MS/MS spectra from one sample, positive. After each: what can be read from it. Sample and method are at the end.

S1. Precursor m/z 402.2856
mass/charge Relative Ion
60.045 49.4 C2H6NO+
67.055 15.5 C5H7+
69.071 9.5 C5H9+
79.055 4.5 C6H7+
81.071 17.8 C6H9+
88.040 16.0 C3H6NO2+
93.071 10.2 C7H9+
95.086 13.1 C7H11+
106.050 100.0 C3H8NO3+
107.086 5.8 C8H11+
109.102 9.5 C8H13+
121.102 4.9 C9H13+
135.117 4.5 C10H15+
279.233 9.9 C18H31O2+
366.265 25.0
367.269 8.2
384.275 22.9 C21H38NO5+
385.280 6.5
Interpretation: Ion C21H40NO6+, likely [M+H]+ of C21H39NO6; structure open. Estimated probability 0.73. tR 18.4 min.

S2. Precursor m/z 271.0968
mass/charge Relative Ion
81.070 1.8 C6H9+
109.065 3.3 C7H9O+
111.045 1.9 C6H7O2+
141.091 2.8
165.070 1.9 C13H9+
169.086 3.7
182.073 2.1 C13H10O+•
195.081 2.4 C14H11O+
197.097 3.8 C14H13O+
210.068 3.0
211.076 3.5 C14H11O2+
223.076 2.8 C15H11O2+
225.091 1.8 C15H13O2+
227.071 1.8 C14H11O3+
228.078 5.6
238.063 3.7 C15H10O3+•
241.086 10.2 C15H13O3+
243.102 4.1 C15H15O3+
253.119 2.1
256.074 14.2 C15H12O4+•
257.077 2.9
271.097 100.0 C16H15O4+ precursor
Interpretation: Ion C16H15O4+, likely [M+H]+ of C16H14O4; structure open. Estimated probability 0.78. tR 18.4 min.

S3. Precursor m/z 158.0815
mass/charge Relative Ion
57.034 8.2 C3H5O+
57.071 8.1 C4H9+
67.055 14.0 C5H7+
70.066 22.1 C4H8N+
71.050 12.2 C4H7O+
72.045 58.5 C3H6NO+
84.082 27.3 C5H10N+
90.977 7.9
91.055 15.6
95.050 21.3 C6H7O+
96.045 7.7 C5H6NO+
98.061 41.1 C5H8NO+
100.076 23.6 C5H10NO+
102.092 66.4 C5H12NO+
112.076 52.4 C6H10NO+
114.055 19.0 C5H8NO2+
116.071 19.9 C5H10NO2+
117.070 20.0
131.086 30.3
140.071 33.0 C7H10NO2+
141.066 7.2
158.082 100.0 C7H12NO3+ precursor
Interpretation: Ion C7H12NO3+, likely [M+H]+ of C7H11NO3; structure open. Estimated probability 0.74. tR 18.5 min.

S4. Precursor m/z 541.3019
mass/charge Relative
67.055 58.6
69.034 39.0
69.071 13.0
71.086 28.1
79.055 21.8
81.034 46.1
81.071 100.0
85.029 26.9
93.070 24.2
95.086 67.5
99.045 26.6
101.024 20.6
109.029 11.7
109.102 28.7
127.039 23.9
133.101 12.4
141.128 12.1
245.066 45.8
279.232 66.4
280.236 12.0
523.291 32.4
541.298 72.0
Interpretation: By mass alone: 141.128 C9H17O+, 127.039 C6H7O3+, 109.102 C8H13+, 109.029 C6H5O2+, 101.024 C4H5O3+, 99.045 C5H7O2+, 95.086 C7H11+, 93.070 C7H9+, 85.029 C4H5O2+, 81.071 C6H9+, 81.034 C5H5O+, 79.055 C6H7+, 71.086 C5H11+, 69.071 C5H9+, 69.034 C4H5O+. No confident formula. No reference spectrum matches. tR 18.5 min.

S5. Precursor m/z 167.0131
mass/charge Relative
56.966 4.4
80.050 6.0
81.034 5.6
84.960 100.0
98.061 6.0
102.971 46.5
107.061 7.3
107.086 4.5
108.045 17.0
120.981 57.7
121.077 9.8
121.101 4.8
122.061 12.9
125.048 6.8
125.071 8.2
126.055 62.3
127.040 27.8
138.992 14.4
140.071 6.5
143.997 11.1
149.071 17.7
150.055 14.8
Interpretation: Reads as calcium adduct ion (CaC5H7N2O2+). Estimated probability 0.65. tR 18.5 min.

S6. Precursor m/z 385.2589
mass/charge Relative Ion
57.034 25.1 C3H5O+
60.045 72.7
67.055 57.0 C5H7+
69.071 28.5 C5H9+
71.086 30.5 C5H11+
81.071 65.4 C6H9+
87.045 40.3 C4H7O2+
93.070 33.5 C7H9+
95.086 46.0 C7H11+
106.051 96.3
109.102 40.5 C8H13+
133.102 39.5 C10H13+
143.070 50.0 C7H11O3+
151.112 30.7 C10H15O+
253.145 25.4 C14H21O4+
271.155 100.0 C14H23O5+
272.158 32.8
275.201 26.7 C18H27O2+
293.211 86.0
294.215 27.4
367.246 82.0
368.250 32.2
Interpretation: Ion C21H37O6+, likely [M+H]+ of C21H36O6; structure open. Estimated probability 0.80. tR 18.5 min.

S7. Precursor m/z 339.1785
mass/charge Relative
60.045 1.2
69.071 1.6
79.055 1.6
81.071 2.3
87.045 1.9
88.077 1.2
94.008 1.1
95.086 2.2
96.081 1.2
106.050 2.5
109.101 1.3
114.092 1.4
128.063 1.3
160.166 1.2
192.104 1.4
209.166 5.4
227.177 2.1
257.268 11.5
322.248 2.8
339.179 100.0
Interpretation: Ion formula C16H28NaO6+; adduct and structure open. This ion alone may not settle the call. tR 18.5 min.

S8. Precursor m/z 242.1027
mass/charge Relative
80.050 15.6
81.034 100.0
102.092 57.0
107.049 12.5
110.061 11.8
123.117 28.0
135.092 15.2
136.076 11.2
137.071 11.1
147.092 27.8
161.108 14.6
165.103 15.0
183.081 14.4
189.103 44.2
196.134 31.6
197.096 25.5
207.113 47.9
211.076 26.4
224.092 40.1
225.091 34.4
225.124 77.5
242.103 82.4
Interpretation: Mass differences fit H2O to 224.092, C5H8O4 to 110.061, C6H10O5 to 80.050. By mass alone: 136.076 C8H10NO+, 135.092 C8H11N2+, 110.061 C6H8NO+, 107.049 C7H7O+, 102.092 C5H12NO+, 81.034 C5H5O+, 80.050 C5H6N+. No confident formula. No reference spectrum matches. tR 18.5 min.

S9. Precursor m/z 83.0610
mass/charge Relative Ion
55.055 7.5
56.050 18.6 C3H6N+
67.055 1.5
83.061 100.0 C4H7N2+ precursor
Interpretation: Ion formula probably C4H7N2+. Estimated probability 0.83. tR 18.6 min.
Structure candidates for C4H6N2 [M+H]+, most likely first: Fomepizole, Cc1cn[nH]c1: 0.09 | 4-methylimidazole, Cc1cnc[nH]1: 0.07 | 1-Methylimidazole, Cn1ccnc1: 0.05 | 2-Methylimidazole, Cc1ncc[nH]1: 0.04 | something else: 0.75

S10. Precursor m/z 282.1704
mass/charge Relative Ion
60.045 33.1 C2H6NO+
67.055 13.4 C5H7+
69.071 5.5 C5H9+
79.055 12.1 C6H7+
81.071 22.9 C6H9+
89.060 75.7
93.070 13.2 C7H9+
95.086 15.9 C7H11+
107.086 9.8 C8H11+
109.102 9.7 C8H13+
114.962 79.2
133.086 32.3
134.097 5.2 C9H12N+
135.117 10.5 C10H15+
149.133 5.0 C11H17+
171.024 20.2
177.113 4.8
227.087 4.9
236.165 23.5 C14H22NO2+
247.170 11.9
265.181 14.4
282.171 100.0 C15H24NO4+ precursor
Interpretation: Ion formula C15H24NO4+; adduct and structure open. Estimated probability 0.99. tR 18.6 min.

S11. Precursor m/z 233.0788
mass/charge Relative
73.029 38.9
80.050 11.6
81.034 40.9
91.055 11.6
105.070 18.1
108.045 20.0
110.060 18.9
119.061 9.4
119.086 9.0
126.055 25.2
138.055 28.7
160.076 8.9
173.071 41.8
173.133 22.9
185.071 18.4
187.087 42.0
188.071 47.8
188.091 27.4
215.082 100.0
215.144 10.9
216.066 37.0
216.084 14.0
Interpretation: Ion formula probably C11H14NaO4+. This spectrum alone may not be enough to confirm it. Much of the strong signal is not assigned to this ion. tR 18.6 min.

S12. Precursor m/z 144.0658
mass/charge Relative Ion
58.030 3.6 C2H4NO+
62.930 14.5
69.034 3.8 C4H5O+
70.066 11.0 C4H8N+
72.045 3.7 C3H6NO+
80.050 5.5 C5H6N+
81.034 5.5 C5H5O+
84.045 12.7 C4H6NO+
85.029 11.9 C4H5O2+
86.024 5.8 C3H4NO2+
96.045 11.8 C5H6NO+
97.029 6.4 C5H5O2+
98.061 43.6 C5H8NO+
98.097 14.9
99.045 9.1 C5H7O2+
99.064 4.3
102.056 4.8 C4H8NO2+
103.956 3.6
114.056 3.4 C5H8NO2+
121.967 77.8
126.055 23.1 C6H8NO2+
144.066 100.0 C6H10NO3+ precursor
Interpretation: Ion formula C6H10NO3+; adduct and structure open. Estimated probability 1.00. tR 18.6 min.

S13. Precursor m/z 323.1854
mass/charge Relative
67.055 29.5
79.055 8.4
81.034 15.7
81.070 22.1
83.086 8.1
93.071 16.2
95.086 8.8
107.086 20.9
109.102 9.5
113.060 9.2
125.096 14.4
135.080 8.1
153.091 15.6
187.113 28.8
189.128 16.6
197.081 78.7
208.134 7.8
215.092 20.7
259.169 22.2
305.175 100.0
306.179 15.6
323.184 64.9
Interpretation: Mass differences fit H2O to 305.175, CH2O2 + H2O to 259.169. By mass alone: 125.096 C8H13O+, 113.060 C6H9O2+, 109.102 C8H13+, 107.086 C8H11+, 95.086 C7H11+, 93.071 C7H9+, 83.086 C6H11+, 81.070 C6H9+, 81.034 C5H5O+, 79.055 C6H7+. No confident formula. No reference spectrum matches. tR 18.6 min.

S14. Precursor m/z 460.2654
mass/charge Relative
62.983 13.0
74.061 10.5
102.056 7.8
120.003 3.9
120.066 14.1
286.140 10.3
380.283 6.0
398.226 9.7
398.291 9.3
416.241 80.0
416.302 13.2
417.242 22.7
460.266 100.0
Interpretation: By mass alone: 120.066 C4H10NO3+, 102.056 C4H8NO2+. No confident formula. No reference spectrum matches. tR 18.6 min.

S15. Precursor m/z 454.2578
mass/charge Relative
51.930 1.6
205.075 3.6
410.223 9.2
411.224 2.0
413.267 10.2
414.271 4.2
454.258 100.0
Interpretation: Ion formula probably C22H41KNO6+. This ion alone may not settle the call. tR 18.6 min.

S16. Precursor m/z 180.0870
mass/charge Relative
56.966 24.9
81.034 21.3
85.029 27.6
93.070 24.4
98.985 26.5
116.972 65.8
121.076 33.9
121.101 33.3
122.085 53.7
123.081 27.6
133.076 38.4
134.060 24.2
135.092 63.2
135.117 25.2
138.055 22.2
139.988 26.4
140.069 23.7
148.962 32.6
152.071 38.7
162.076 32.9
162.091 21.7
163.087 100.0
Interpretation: Ion C6H14NO5+, likely [M+H]+ of C6H13NO5; structure open. Much of the strong signal is not assigned to this ion. tR 18.6 min.

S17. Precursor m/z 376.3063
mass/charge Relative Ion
67.055 6.0 C5H7+
71.086 7.9 C5H11+
79.055 5.8 C6H7+
81.071 6.9 C6H9+
91.055 10.0 C7H7+
93.071 6.6 C7H9+
99.081 7.3 C6H11O+
119.087 7.5 C9H11+
133.101 7.0 C10H13+
137.060 19.6 C8H9O2+
141.127 11.4 C9H17O+
161.132 6.0
169.122 6.5 C10H17O2+
277.217 23.9 C18H29O2+
293.330 6.2
295.227 100.0 C18H31O3+
296.230 34.3
313.238 96.3 C18H33O4+
314.241 32.1
315.899 4.9
333.236 5.0
351.239 5.0
Interpretation: Ion C20H42NO5+, likely [M+NH4]+ of C20H38O5; structure open. Estimated probability 0.85. tR 18.7 min.

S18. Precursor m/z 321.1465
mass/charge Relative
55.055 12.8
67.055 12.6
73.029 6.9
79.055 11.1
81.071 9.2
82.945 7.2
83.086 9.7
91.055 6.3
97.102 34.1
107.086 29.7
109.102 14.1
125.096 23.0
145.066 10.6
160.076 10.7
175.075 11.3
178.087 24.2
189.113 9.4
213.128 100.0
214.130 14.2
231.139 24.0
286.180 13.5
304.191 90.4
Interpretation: By mass alone: 125.096 C8H13O+, 109.102 C8H13+, 107.086 C8H11+, 97.102 C7H13+, 91.055 C7H7+, 83.086 C6H11+, 81.071 C6H9+, 79.055 C6H7+, 73.029 C3H5O2+, 67.055 C5H7+. No confident formula. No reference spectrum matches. tR 18.7 min.

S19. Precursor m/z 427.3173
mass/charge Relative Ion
67.055 17.5 C5H7+
79.055 16.9 C6H7+
90.056 100.0 C3H8NO2+
107.086 14.7 C8H11+
112.076 8.9 C6H10NO+
120.066 8.0 C4H10NO3+
121.066 11.2 C8H9O+
133.101 17.0 C10H13+
214.145 17.5 C11H20NO3+
242.140 11.2 C12H20NO4+
244.155 62.8 C12H22NO4+
275.201 32.0
281.139 12.3
303.181 8.3
346.239 13.8 C21H32NO3+
364.249 32.4
365.251 10.2
382.260 56.9 C21H36NO5+
383.263 11.9
407.758 9.7
409.475 8.8
415.836 8.7
Interpretation: Ion C23H43N2O5+, likely [M+NH4]+ of C23H39NO5; structure open. Estimated probability 0.77. tR 18.7 min.

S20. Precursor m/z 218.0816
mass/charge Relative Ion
80.050 10.4 C5H6N+
81.034 26.2 C5H5O+
82.946 47.6
86.097 24.6
93.070 24.8 C7H9+
95.050 38.3 C6H7O+
105.070 29.7 C8H9+
108.045 13.1 C6H6NO+
117.070 11.4 C9H9+
119.086 11.7 C9H11+
131.086 13.4 C10H11+
144.081 23.7 C10H10N+
159.117 28.1
172.076 30.2 C11H10NO+
176.071 27.3 C10H10NO2+
190.086 10.1
200.071 40.7 C12H10NO2+
200.091 10.1
200.128 68.8
201.129 13.7
203.143 61.4
218.082 100.0 C12H12NO3+ precursor
Interpretation: Ion formula C12H12NO3+; adduct and structure open. This ion alone may not settle the call. Estimated probability 0.91. tR 18.7 min.

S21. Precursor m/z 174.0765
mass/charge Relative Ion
68.050 27.7 C4H6N+
80.051 41.1 C5H6N+
87.045 26.1 C4H7O2+
88.022 29.7
91.055 13.5
98.985 80.0
105.070 25.2
108.045 40.4 C6H6NO+
110.061 21.2 C6H8NO+
118.065 22.8
119.086 32.4
126.055 37.9 C6H8NO2+
128.071 51.0 C6H10NO2+
128.107 12.8
130.050 12.7 C5H8NO3+
132.081 29.7
133.102 29.8
146.082 23.6 C6H12NO3+
147.117 22.2
151.939 12.8
156.103 13.4
174.078 100.0 C7H12NO4+ precursor
Interpretation: Ion formula probably C7H12NO4+. Estimated probability 0.76. tR 18.7 min.

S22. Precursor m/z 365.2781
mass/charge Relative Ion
57.071 1.6 C4H9+
67.055 3.9 C5H7+
79.055 1.6 C6H7+
81.071 3.1 C6H9+
90.056 14.9 C3H8NO2+
93.071 4.8 C7H9+
95.086 7.7 C7H11+
109.102 3.0 C8H13+
121.102 2.6 C9H13+
126.053 23.7 C4H9NNaO2+
228.160 3.1 C12H22NO3+
240.233 19.3 C15H30NO+
241.236 3.9
256.155 1.9
262.215 11.6 C15H29NNaO+
263.218 2.0
277.217 5.6 C18H29O2+
307.273 22.3 C17H36N2NaO+
308.276 4.9
320.259 3.3 C18H35NNaO2+
348.255 4.3
365.278 100.0 C19H38N2NaO3+ precursor
Interpretation: Likely Lauramidopropyl betaine, CCCCCCCCCCCC(=O)NCCC[N+](C)(C)CC(=O)[O-] or a close isomer (C19H38N2O3, [M+Na]+). Estimated probability 0.81. tR 18.8 min.
Structure candidates for C19H38N2O3 [M+Na]+, most likely first: Lauramidopropyl betaine, CCCCCCCCCCCC(=O)NCCC[N+](C)(C)CC(=O)[O-]: 0.81 | something else: 0.19

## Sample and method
Organism: Cyrtopodium glutiniferum
MS platform: Q Exactive Plus
Preparation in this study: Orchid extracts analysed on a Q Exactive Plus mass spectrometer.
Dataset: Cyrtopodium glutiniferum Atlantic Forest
